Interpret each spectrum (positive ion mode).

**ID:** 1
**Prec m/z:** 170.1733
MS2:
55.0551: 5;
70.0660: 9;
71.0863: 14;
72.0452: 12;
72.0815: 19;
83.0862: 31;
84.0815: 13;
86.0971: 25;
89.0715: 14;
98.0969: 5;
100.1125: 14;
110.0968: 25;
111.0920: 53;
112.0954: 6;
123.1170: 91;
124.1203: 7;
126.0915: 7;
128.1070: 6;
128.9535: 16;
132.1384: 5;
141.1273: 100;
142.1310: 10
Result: No formula scored well. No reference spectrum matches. The spectrum may be mixed. It comes off at 13.8 min. CE 30.

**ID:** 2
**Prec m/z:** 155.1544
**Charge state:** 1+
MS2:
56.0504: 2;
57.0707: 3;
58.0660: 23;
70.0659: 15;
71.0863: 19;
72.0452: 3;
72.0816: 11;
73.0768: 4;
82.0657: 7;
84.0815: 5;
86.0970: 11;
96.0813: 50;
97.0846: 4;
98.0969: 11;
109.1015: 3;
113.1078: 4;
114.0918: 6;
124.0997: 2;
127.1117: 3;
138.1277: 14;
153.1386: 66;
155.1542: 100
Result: Composition C9H19N2+; not identified further. Estimated probability 0.98. It comes off at 14.4 min. CE 30.
Fragment ions: 155.1542 = C9H19N2+ precursor; 138.1277 = C9H16N+ (NH3 lost); 113.1078 = C6H13N2+ (C3H6 lost); 109.1015 = C8H13+ (CH6N2 lost); 98.0969 = C6H12N+ (C3H7N lost); 96.0813 = C6H10N+ (C3H9N lost); 86.0970 = C5H12N+ (C4H7N lost); 84.0815 = C5H10N+ (C4H9N lost); 82.0657 = C5H8N+ (C4H11N lost); 73.0768 = C3H9N2+ (C6H10 lost); 72.0816 = C4H10N+ (C5H9N lost); 71.0863 = C5H11+ (C4H8N2 lost); 70.0659 = C4H8N+ (C5H11N lost); 58.0660 = C3H8N+ (C6H11N lost)

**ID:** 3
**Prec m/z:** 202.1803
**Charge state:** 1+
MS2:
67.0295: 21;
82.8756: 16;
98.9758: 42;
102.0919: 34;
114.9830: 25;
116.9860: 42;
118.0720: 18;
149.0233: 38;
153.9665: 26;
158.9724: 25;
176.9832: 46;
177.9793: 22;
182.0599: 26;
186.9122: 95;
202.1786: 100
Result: Small ions: 102.0919 C5H12NO+. No formula scored well. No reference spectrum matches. The spectrum may be mixed. It comes off at 14.2 min. CE 30.

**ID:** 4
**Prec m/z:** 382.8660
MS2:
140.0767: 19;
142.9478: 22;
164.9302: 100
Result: Reads as inorganic or metal-containing ion. A better scan would help confirm this. Estimated probability 0.78. The spectrum may be mixed. It comes off at 13.8 min. CE 30.

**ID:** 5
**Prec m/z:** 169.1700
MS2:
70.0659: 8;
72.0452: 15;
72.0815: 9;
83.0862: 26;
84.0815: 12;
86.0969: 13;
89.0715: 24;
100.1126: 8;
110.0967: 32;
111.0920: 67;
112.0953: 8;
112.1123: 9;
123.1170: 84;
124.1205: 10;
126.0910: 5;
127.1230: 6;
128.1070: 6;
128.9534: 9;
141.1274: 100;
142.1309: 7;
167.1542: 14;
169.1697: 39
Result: Ion formula probably C10H21N2+. Estimated probability 0.56. It comes off at 14.4 min. CE 30.
Fragment ions: 169.1697 = C10H21N2+ precursor; 127.1230 = C7H15N2+ (C3H6 lost); 123.1170 = C9H15+ (CH6N2 lost); 112.1123 = C7H14N+ (C3H7N lost); 111.0920 = C6H11N2+ (C4H10 lost); 110.0967 = C7H12N+ (C3H9N lost); 100.1126 = C6H14N+ (C4H7N lost); 86.0969 = C5H12N+ (C5H9N lost); 84.0815 = C5H10N+ (C5H11N lost); 83.0862 = C6H11+ (C4H10N2 lost); 72.0815 = C4H10N+ (C6H11N lost); 70.0659 = C4H8N+ (C6H13N lost)

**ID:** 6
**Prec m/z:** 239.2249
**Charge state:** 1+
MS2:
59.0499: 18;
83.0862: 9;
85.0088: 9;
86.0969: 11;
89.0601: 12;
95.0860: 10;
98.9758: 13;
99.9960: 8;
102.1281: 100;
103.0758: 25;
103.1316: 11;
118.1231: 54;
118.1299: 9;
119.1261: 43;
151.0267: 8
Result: Small ions: 102.1281 C6H16N+, 86.0969 C5H12N+. No formula scored well. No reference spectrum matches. The spectrum may be mixed. It comes off at 13.8 min. CE 30.

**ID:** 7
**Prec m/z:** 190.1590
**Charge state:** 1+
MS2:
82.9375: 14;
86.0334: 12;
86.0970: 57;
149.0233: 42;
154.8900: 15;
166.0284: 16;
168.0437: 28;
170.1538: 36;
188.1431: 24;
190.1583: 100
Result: Precursor loses HF to 170.1538. Small ions: 86.0970 C5H12N+. No formula scored well. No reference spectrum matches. It comes off at 14.1 min. CE 30.

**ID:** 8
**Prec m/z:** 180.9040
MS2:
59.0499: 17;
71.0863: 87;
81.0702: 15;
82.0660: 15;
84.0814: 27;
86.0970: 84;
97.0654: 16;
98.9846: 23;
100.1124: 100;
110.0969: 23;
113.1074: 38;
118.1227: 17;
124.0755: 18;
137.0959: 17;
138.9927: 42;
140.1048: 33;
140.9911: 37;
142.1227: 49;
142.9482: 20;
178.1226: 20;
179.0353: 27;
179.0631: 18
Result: No formula scored well. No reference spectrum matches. The spectrum may be mixed. It comes off at 13.8 min. CE 30.

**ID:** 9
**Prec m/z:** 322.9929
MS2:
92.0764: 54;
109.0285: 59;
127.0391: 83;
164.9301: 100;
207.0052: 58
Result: Composition C6H13O11P2+; not identified further. A better scan would help confirm this. It comes off at 13.7 min. CE 30.

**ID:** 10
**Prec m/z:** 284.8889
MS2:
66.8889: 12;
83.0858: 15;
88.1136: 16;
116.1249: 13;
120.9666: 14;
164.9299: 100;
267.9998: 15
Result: Reads as inorganic or metal-containing ion. A better scan would help confirm this. Estimated probability 0.78. The spectrum may be mixed. It comes off at 13.9 min. CE 30.

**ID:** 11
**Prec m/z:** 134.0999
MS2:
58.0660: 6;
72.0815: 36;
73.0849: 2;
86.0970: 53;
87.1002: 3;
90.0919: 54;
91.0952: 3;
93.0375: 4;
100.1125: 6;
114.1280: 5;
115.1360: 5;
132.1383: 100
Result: Precursor loses CH4S to 86.0970. Small ions: 100.1125 C6H14N+, 86.0970 C5H12N+. No formula scored well. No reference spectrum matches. The spectrum may be mixed. It comes off at 13.8 min. CE 30.

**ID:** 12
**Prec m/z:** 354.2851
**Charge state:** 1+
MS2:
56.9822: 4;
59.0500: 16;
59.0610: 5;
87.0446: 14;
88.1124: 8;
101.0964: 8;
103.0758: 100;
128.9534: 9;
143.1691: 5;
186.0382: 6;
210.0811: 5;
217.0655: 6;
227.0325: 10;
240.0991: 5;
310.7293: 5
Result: Likely formula C17H36O6 ([M+NH4]+, ion C17H40NO6+). Class: Organooxygen compounds. A better scan would help confirm this. Estimated probability 0.88. It comes off at 13.8 min. CE 30.
Fragment ions: 103.0758 = C5H11O2+; 101.0964 = C6H13O+; 87.0446 = C4H7O2+; 59.0500 = C3H7O+
Chance of each structure for C17H36O6 [M+NH4]+: CCCCOCCOCCOCOCCOCCOCCCC (38%); something else (62%)

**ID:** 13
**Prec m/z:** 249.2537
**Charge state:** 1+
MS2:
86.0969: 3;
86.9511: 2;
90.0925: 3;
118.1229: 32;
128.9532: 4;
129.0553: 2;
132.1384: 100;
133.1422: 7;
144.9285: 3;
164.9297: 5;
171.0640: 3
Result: Small ions: 132.1384 C7H18NO+, 118.1229 C6H16NO+. No formula scored well. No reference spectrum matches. It comes off at 14.3 min. CE 30.

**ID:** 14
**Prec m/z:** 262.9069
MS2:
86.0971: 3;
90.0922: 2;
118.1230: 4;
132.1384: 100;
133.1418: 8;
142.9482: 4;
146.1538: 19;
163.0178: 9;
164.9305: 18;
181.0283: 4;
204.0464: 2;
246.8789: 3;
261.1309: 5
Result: No formula scored well. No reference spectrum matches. The spectrum may be mixed. It comes off at 13.7 min. CE 30.

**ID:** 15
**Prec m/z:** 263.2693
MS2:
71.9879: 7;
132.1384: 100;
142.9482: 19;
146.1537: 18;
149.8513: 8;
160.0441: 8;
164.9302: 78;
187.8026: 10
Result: Ion formula probably C14H35N2O2+. Class: Organonitrogen compounds. Another ion of the same compound would help confirm this. Estimated probability 0.88. The spectrum may be mixed. It comes off at 14.2 min. CE 30.
Fragment ions: 146.1537 = C8H20NO+; 132.1384 = C7H18NO+

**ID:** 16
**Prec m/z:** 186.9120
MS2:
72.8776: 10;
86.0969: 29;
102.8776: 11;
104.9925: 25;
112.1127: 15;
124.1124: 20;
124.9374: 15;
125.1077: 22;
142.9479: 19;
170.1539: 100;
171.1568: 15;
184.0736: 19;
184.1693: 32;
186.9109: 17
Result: No formula scored well. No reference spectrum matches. The spectrum may be mixed. It comes off at 14.3 min. CE 30.

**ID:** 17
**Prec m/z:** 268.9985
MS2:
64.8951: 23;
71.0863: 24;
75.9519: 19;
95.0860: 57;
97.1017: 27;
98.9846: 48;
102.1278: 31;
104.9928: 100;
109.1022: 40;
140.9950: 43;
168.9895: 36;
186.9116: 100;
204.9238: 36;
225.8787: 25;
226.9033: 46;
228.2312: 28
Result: No formula scored well. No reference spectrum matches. The spectrum may be mixed. It comes off at 13.8 min. CE 30.

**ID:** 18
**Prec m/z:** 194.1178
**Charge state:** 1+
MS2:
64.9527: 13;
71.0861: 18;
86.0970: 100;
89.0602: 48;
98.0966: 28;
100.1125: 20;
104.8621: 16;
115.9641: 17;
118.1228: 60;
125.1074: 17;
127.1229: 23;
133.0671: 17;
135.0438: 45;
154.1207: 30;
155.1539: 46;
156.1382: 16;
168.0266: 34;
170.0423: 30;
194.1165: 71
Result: Precursor loses C3H9N to 135.0438. Small ions: 125.1074 C7H13N2+, 118.1228 C6H16NO+, 100.1125 C6H14N+, 98.0966 C6H12N+, 89.0602 C4H9O2+, 86.0970 C5H12N+, 71.0861 C5H11+. No formula scored well. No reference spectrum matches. It comes off at 13.7 min. CE 30.

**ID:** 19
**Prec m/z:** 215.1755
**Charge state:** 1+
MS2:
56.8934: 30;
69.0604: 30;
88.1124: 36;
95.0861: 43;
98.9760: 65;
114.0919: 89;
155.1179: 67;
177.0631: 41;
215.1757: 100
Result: Likely formula C11H22N2O2 ([M+H]+, ion C11H23N2O2+). A better scan would help confirm this. Estimated probability 0.71. It comes off at 14.4 min. CE 30.
Fragment ions: 215.1757 = C11H23N2O2+ precursor; 155.1179 = C8H15N2O+ (C3H8O lost); 114.0919 = C6H12NO+; 95.0861 = C7H11+; 88.1124 = C5H14N+

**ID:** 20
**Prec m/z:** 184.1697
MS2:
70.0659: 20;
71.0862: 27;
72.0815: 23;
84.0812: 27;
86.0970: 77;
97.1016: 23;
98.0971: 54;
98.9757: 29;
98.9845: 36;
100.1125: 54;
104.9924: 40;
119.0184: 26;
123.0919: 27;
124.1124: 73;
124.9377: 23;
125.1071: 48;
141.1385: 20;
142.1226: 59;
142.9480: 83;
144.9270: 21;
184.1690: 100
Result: Likely formula C11H21NO ([M+H]+, ion C11H22NO+). Estimated probability 0.71. The spectrum may be mixed. It comes off at 14.3 min. CE 30.
Fragment ions: 184.1690 = C11H22NO+ precursor; 142.1226 = C8H16NO+ (C3H6 lost); 124.1124 = C8H14N+ (C3H8O lost); 100.1125 = C6H14N+ (C5H8O lost); 98.0971 = C6H12N+ (C5H10O lost); 97.1016 = C7H13+ (C4H9NO lost); 86.0970 = C5H12N+ (C6H10O lost); 84.0812 = C5H10N+; 72.0815 = C4H10N+; 71.0862 = C5H11+; 70.0659 = C4H8N+
Chance of each structure for C11H21NO [M+H]+: 1-piperidin-1-ylhexan-1-one, CCCCCC(=O)N1CCCCC1 (10%); C=CCCCNC(=O)C(C)C(C)C (in silico) (5%); something else (85%)

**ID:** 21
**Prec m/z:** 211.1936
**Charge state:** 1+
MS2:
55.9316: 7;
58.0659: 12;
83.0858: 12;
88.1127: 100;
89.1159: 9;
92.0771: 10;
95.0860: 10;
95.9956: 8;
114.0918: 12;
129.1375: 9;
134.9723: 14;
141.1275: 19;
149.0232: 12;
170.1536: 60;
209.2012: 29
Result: Small ions: 141.1275 C9H17O+, 88.1127 C5H14N+. No formula scored well. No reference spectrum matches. The spectrum may be mixed. It comes off at 13.8 min. CE 30.

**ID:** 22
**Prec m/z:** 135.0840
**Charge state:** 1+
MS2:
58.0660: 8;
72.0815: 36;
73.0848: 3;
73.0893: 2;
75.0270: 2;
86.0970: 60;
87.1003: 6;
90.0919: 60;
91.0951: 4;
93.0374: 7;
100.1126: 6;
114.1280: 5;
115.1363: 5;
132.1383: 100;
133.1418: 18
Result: No formula scored well. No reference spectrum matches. It comes off at 14.4 min. CE 30.

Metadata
Source: Homo sapiens
MS platform: Thermo Q Exactive Orbitrap
Material: cultured cells
Genotype: IFITM3 overexpression
Strain: K562
Sample: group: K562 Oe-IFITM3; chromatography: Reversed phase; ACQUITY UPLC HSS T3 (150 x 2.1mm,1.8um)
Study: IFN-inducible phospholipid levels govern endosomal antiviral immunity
